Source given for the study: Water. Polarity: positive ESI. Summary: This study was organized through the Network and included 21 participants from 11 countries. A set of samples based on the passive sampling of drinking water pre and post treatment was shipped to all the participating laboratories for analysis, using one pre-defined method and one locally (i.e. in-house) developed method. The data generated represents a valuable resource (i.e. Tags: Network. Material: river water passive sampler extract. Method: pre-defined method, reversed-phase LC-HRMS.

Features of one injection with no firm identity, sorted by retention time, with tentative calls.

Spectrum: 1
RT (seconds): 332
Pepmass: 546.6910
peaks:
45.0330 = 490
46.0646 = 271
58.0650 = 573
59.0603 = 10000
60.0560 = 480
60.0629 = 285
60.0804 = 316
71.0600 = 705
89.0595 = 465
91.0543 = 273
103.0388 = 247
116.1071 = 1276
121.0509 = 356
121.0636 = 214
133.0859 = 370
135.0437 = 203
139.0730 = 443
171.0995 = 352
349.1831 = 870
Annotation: Small ions: 116.1071 C6H14NO+, 71.0600 C3H7N2+, 59.0603 C2H7N2+, 58.0650 C3H8N+. Formula: undetermined. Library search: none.

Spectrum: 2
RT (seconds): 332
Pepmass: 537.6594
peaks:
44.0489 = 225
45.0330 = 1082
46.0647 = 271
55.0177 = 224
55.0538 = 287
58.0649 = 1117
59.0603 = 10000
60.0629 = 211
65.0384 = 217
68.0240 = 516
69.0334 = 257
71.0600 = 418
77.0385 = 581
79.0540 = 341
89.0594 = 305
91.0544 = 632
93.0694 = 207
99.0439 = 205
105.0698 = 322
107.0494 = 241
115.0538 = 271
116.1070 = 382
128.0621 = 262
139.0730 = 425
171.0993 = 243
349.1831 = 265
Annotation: Small ions: 91.0544 C7H7+, 77.0385 C6H5+, 68.0240 C2H2N3+, 59.0603 C2H7N2+, 58.0649 C3H8N+. Formula: undetermined. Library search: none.

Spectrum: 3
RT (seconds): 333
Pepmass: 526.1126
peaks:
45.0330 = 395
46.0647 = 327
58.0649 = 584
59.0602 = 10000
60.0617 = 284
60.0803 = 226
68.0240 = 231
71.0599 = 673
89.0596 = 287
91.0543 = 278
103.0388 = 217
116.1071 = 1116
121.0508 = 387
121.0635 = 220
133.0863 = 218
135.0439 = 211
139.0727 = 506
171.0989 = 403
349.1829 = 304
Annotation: Small ions: 116.1071 C6H14NO+, 59.0602 C2H7N2+, 58.0649 C3H8N+. Formula: undetermined. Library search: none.
